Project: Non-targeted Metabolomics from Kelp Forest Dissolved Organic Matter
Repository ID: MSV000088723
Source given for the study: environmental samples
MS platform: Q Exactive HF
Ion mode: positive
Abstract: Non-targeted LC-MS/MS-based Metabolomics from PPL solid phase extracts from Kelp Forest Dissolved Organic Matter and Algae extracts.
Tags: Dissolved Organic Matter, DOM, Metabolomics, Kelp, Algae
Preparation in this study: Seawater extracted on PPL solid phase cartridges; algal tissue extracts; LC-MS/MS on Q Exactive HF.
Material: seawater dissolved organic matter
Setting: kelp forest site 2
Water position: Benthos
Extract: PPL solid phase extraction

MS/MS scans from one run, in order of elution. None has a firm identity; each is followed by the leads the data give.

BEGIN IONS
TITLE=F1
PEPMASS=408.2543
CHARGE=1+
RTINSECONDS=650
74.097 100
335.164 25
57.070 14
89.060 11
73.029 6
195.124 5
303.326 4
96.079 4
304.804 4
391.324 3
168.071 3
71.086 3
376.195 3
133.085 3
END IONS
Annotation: By mass alone: 89.060 C4H9O2+, 74.097 C4H12N+, 57.070 C4H9+. Candidate ion formulas, none certain: C26H34NO3+ (score 0.35, explains 57%).

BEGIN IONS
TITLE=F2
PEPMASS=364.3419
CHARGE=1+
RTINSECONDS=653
89.060 100
151.097 57 C6H15O4+
133.086 13
57.071 12 C4H9+
74.097 11
107.071 6 C4H11O3+
337.367 6
310.366 5
280.978 5
84.948 5
END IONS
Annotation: C20H46NO4+; most likely C20H42O4 as [M+NH4]+. No structure assigned. (p = 0.78).
Possible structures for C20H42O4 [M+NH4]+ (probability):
  51% 2-[2-(2-tetradecoxyethoxy)ethoxy]ethanol, CCCCCCCCCCCCCCOCCOCCOCCO
  5% 2-[2-(2-tetradecan-2-yloxyethoxy)ethoxy]ethanol, CCCCCCCCCCCCC(C)OCCOCCOCCO
  44% other

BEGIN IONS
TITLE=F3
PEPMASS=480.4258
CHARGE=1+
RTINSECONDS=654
74.097 100
89.060 21
303.332 12
133.086 10
57.071 9 C4H9+
239.148 7
162.795 5
187.924 4
161.855 4
END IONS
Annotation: Ion formula probably C26H58NO6+. (p = 0.87)

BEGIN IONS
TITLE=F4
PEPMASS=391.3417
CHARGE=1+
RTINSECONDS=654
89.060 100
133.086 30
195.123 19 C8H19O5+
57.071 11 C4H9+
217.097 10
107.070 8 C4H11O3+
71.086 7 C5H11+
85.102 7 C6H13+
151.097 6 C6H15O4+
177.112 4
303.338 3
59.050 3
217.123 3
130.086 3
87.044 2
215.069 2
274.307 2
END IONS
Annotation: Likely 2-[2-[2-(2-tetradecoxyethoxy)ethoxy]ethoxy]ethanol, CCCCCCCCCCCCCCOCCOCCOCCOCCO or a close isomer (C22H46O5, [M+H]+). (p = 0.70).
Possible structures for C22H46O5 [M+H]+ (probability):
  70% 2-[2-[2-(2-tetradecoxyethoxy)ethoxy]ethoxy]ethanol, CCCCCCCCCCCCCCOCCOCCOCCOCCO
  30% other

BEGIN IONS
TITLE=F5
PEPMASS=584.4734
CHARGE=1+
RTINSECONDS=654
89.060 100 C4H9O2+
133.086 39 C6H13O3+
71.086 24 C5H11+
57.071 23 C4H9+
85.102 16 C6H13+
177.113 8 C8H17O4+
73.065 7 C4H9O+
74.097 7
87.044 5 C4H7O2+
97.101 4
83.086 3
117.091 3
69.070 3
99.117 2
303.323 2
73.029 2
111.117 2
130.086 1
107.070 1
365.807 1
125.132 1
127.149 1
113.133 1
55.055 1
END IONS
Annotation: [M+NH4]+ of C30H62O9; a weak lead is CCCCCCCCCCCCCCOCCOCCOCCOCCOCCOCCOCCOCCO or something close to it. Class: Organooxygen compounds. (p = 0.61).
Possible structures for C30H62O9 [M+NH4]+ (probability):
  61% CCCCCCCCCCCCCCOCCOCCOCCOCCOCCOCCOCCOCCO
  39% other

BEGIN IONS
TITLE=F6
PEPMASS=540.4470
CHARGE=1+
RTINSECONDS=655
89.060 100
133.086 41
57.071 23 C4H9+
71.086 22 C5H11+
85.102 15 C6H13+
177.112 10
74.097 7
217.265 5
73.065 5 C4H9O+
97.101 4
327.202 3
87.044 3
83.086 3
69.070 3
130.086 2
117.091 2
107.071 2
99.117 2
303.338 2
111.117 1
113.132 1
91.076 1
END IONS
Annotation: [M+NH4]+ of C28H58O8; a weak lead is CCCCCCCCCCCCCCOCCOCCOCCOCCOCCOCCOCCO or something close to it. (p = 0.61).
Possible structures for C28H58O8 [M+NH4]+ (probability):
  61% CCCCCCCCCCCCCCOCCOCCOCCOCCOCCOCCOCCO
  39% other

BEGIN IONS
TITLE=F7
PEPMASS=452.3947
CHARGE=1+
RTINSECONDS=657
89.060 100
133.086 37
57.071 25 C4H9+
71.086 24 C5H11+
85.102 15 C6H13+
74.097 10
239.149 9 C10H23O6+
177.112 6
73.065 4 C4H9O+
99.117 3
83.086 3
151.096 3
97.102 3
107.071 3
195.122 2
87.045 2
117.092 2
69.070 1
303.320 1
390.283 1
348.106 1
91.076 1
180.121 1
165.148 1
332.674 1
END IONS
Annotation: [M+NH4]+ of C24H50O6; a weak lead is CCCCCCCCCCCCCCOCCOCCOCCOCCOCCO or something close to it. (p = 0.54).
Possible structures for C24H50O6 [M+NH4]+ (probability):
  54% CCCCCCCCCCCCCCOCCOCCOCCOCCOCCO
  46% other

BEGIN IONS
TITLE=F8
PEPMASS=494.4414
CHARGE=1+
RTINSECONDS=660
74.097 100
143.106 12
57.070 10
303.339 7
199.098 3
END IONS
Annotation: By mass alone: 74.097 C4H12N+, 57.070 C4H9+.

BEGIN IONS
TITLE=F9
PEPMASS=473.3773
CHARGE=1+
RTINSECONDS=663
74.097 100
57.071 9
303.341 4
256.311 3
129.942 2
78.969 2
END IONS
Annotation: By mass alone: 74.097 C4H12N+. Candidate ion formulas, none certain: C26H53N2O3S+ (score 0.16, explains 50%).

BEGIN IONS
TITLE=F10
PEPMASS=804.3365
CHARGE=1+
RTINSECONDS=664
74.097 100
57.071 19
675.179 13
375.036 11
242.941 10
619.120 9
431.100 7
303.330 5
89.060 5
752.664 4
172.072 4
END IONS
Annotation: By mass alone: 89.060 C4H9O2+, 74.097 C4H12N+.

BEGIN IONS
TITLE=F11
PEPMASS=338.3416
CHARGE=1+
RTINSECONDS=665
69.071 100 C5H9+
83.086 98 C6H11+
97.102 82 C7H13+
57.071 71 C4H9+
71.086 57 C5H11+
95.086 52 C7H11+
81.070 50 C6H9+
55.055 42 C4H7+
338.341 41 precursor
111.117 35 C8H15+
121.101 34 C9H13+
100.076 32 C5H10NO+
109.102 32 C8H13+
114.091 31 C6H12NO+
85.102 30 C6H13+
135.117 28 C10H15+
149.132 27 C11H17+
97.065 25 C6H9O+
67.055 24 C5H7+
321.315 23
107.086 22 C8H11+
111.081 21 C7H11O+
303.305 21 C22H39+ loss of H2O + NH3
93.070 21 C7H9+
128.107 19 C7H14NO+
123.117 19 C9H15+
86.061 17 C4H8NO+
125.097 16 C8H13O+
END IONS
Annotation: C22H44NO+; most likely C22H43NO as [M+H]+. No structure assigned. (p = 0.94)

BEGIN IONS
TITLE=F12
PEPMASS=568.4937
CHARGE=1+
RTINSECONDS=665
90.055 100 C3H8NO2+
74.097 45 C4H12N+
326.269 15 C19H36NO3+
57.071 8 C4H9+
83.086 7 C6H11+
237.221 7 C16H29O+
69.070 6 C5H9+
121.102 6 C9H13+
97.102 5 C7H13+
81.071 5 C6H9+
95.086 5 C7H11+
135.117 4
71.086 3
266.247 3
344.278 3
73.029 3
109.101 2
85.102 2
55.055 2
149.133 2
67.055 2
107.086 2
89.060 2
93.070 2
219.210 2
79.055 2
97.065 2
111.117 1
END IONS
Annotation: [M+H]+ of C34H65NO5; a weak lead is CC(C)CCCCCCCCCCCC(=O)OC(CCCCCCCCCCCC(C)C)CC(=O)NCC(=O)O or something close to it. (p = 0.51)

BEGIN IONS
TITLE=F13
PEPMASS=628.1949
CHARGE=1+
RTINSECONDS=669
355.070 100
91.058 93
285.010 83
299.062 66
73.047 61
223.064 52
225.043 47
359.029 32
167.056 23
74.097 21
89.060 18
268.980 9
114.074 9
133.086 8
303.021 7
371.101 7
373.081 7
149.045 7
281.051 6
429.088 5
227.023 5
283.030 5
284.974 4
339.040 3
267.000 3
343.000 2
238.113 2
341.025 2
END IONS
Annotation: Likely siloxane background ion. (p = 0.95)

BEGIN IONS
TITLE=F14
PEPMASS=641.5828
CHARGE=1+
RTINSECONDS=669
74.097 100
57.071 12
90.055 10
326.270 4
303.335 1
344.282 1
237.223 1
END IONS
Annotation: By mass alone: 90.055 C3H8NO2+, 74.097 C4H12N+. Candidate ion formulas, none certain: C38H77N2O5+ (score 0.49, explains 74%).

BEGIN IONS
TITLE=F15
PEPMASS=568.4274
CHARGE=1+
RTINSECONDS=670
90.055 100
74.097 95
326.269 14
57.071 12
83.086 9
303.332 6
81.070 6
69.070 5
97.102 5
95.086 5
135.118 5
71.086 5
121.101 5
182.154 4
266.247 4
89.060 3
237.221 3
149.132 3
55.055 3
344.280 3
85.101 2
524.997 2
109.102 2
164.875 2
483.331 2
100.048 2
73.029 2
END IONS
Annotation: By mass alone: 97.102 C7H13+, 95.086 C7H11+, 90.055 C3H8NO2+, 83.086 C6H11+, 81.070 C6H9+, 74.097 C4H12N+, 69.070 C5H9+, 57.071 C4H9+.

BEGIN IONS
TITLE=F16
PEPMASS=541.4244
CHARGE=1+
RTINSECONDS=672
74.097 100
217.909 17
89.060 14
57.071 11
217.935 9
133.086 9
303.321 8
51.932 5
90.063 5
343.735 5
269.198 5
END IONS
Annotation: By mass alone: 133.086 C6H13O3+, 89.060 C4H9O2+, 74.097 C4H12N+.

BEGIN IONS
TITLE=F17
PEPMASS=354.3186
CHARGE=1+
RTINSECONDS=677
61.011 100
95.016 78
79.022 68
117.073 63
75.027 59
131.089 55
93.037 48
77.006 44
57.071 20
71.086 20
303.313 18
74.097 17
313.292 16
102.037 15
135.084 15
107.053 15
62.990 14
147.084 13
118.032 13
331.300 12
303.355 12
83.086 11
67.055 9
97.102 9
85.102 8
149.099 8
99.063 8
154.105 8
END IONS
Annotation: By mass alone: 97.102 C7H13+, 85.102 C6H13+, 71.086 C5H11+.

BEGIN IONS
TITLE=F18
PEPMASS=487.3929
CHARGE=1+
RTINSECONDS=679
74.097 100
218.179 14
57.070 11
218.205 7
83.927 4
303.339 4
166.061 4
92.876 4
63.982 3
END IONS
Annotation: By mass alone: 74.097 C4H12N+, 57.070 C4H9+. Candidate ion formulas, none certain: C27H55N2O3S+ (score 0.25, explains 45%).

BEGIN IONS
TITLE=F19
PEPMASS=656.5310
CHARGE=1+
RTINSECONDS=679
89.060 100
57.071 33 C4H9+
133.086 31
71.086 28 C5H11+
85.102 20 C6H13+
74.097 13
177.113 9
73.066 9 C4H9O+
87.045 7 C4H7O2+
97.102 5 C7H13+
83.086 4 C6H11+
117.091 4
223.919 3
111.117 3
130.086 3
69.070 3
107.070 2
191.181 2
91.089 1
END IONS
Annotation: Likely CCCCCCCCCCCCCCCCOCCOCCOCCOCCOCCOCCOCCOCCOCCO or a close isomer (C34H70O10, [M+NH4]+). Class: Organooxygen compounds. (p = 0.71).
Possible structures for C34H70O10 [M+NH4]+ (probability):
  71% CCCCCCCCCCCCCCCCOCCOCCOCCOCCOCCOCCOCCOCCOCCO
  29% other
